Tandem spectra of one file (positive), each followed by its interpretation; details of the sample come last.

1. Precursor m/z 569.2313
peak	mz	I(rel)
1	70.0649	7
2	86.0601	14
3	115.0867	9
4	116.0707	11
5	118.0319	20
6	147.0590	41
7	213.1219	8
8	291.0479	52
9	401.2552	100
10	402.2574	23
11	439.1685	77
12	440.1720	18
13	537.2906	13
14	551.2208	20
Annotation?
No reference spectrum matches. Formula: undetermined. Precursor loses H2O to 551.2208. Low-mass fragments fit 116.0707 C5H10NO2+, 115.0867 C5H11N2O+, 86.0601 C4H8NO+, 70.0649 C4H8N+. Elutes at 8.5 min.

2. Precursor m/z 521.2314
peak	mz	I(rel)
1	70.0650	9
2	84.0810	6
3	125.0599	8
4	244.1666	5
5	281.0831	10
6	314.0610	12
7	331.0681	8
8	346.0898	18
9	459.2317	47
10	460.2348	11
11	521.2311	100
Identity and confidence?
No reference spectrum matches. Formula: undetermined. Low-mass fragments fit 125.0599 C7H9O2+, 84.0810 C5H10N+, 70.0650 C4H8N+. Elutes at 8.4 min.

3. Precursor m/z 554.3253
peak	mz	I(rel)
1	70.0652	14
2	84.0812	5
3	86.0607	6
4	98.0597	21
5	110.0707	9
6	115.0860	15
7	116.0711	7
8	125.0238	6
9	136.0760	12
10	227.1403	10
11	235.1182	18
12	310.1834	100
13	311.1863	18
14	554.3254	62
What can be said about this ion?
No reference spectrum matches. Formula: undetermined. Low-mass fragments fit 136.0760 C8H10NO+, 125.0238 C6H5O3+, 116.0711 C5H10NO2+, 115.0860 C5H11N2O+, 110.0707 C5H8N3+, 98.0597 C5H8NO+, 84.0812 C5H10N+, 70.0652 C4H8N+. Elutes at 8.1 min.

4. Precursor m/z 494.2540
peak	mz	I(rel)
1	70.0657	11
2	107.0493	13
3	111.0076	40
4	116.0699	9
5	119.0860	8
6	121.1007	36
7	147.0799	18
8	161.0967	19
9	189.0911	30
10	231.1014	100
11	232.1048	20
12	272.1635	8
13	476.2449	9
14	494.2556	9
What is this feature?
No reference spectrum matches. Formula: undetermined. Low-mass fragments fit 121.1007 C9H13+, 119.0860 C9H11+, 111.0076 C5H3O3+, 107.0493 C7H7O+. Elutes at 8.2 min.

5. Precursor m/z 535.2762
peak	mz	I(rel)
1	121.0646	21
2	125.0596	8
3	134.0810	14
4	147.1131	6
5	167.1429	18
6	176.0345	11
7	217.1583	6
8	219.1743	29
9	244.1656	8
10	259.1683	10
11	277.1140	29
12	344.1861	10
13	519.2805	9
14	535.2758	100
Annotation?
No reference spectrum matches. Tentative formulas, best first: C21H40ClN8O6+, score 0.66; C26H39N4O8+, score 0.34. If right, neutral C21H39ClN8O6, [M+H]+. Under C21H40ClN8O6+: fragments: 244.1656 C11H22N3O3+, 219.1743 C15H23O+, 217.1583 C15H21O+, 176.0345 C9H6NO3+, 167.1429 C11H19O+, 147.1131 C6H15N2O2+, 134.0810 C5H12NO3+, 121.0646 C8H9O+. Elutes at 8.6 min.

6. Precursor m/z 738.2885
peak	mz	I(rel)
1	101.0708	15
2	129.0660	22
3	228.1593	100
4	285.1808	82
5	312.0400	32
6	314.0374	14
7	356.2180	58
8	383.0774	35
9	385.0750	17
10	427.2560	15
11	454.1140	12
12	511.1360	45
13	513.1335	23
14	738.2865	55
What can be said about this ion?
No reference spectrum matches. Tentative formulas, best first: C38H48N3O8S2+, score 0.15. Low-mass fragments fit 129.0660 C5H9N2O2+, 101.0708 C4H9N2O+. Elutes at 8.6 min.

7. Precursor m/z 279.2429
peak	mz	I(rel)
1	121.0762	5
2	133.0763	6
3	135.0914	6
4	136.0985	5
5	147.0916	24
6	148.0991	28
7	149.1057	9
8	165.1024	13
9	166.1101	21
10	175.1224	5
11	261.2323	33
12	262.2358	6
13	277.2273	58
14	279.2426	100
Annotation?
Ion C17H31N2O+, likely [M+H]+ of C17H30N2O; structure open. Elutes at 8.6 min.
Fragment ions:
- m/z 279.2426 C17H31N2O+ precursor
- m/z 261.2323 C17H29N2+ (loss of H2O)
- m/z 166.1101 C9H14N2O+•
- m/z 165.1024 C9H13N2O+
- m/z 148.0991 C9H12N2+•
- m/z 147.0916 C9H11N2+
- m/z 135.0914 C8H11N2+
- m/z 133.0763 C8H9N2+
- m/z 121.0762 C7H9N2+

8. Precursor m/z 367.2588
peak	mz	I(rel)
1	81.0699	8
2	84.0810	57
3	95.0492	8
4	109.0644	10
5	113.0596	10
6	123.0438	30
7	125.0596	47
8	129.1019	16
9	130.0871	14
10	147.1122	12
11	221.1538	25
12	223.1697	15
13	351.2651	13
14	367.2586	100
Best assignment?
Ion C20H35N2O4+, likely [M+H]+ of C20H34N2O4; structure open. Elutes at 8.7 min.
Fragment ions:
- m/z 367.2586 C20H35N2O4+ precursor
- m/z 223.1697 C14H23O2+
- m/z 221.1538 C14H21O2+
- m/z 147.1122 C6H15N2O2+
- m/z 130.0871 C6H12NO2+
- m/z 129.1019 C6H13N2O+
- m/z 125.0596 C7H9O2+
- m/z 123.0438 C7H7O2+
- m/z 113.0596 C6H9O2+
- m/z 109.0644 C7H9O+
- m/z 95.0492 C6H7O+
- m/z 84.0810 C5H10N+
- m/z 81.0699 C6H9+

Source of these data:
Source: Burkholderia
Acquired on: impact
Strain: Burkholderia multivorans CF-1
Time: 24 h
Medium: LB
Extract: solid-phase extraction
Dataset: Burkholderia trimethoprim LB
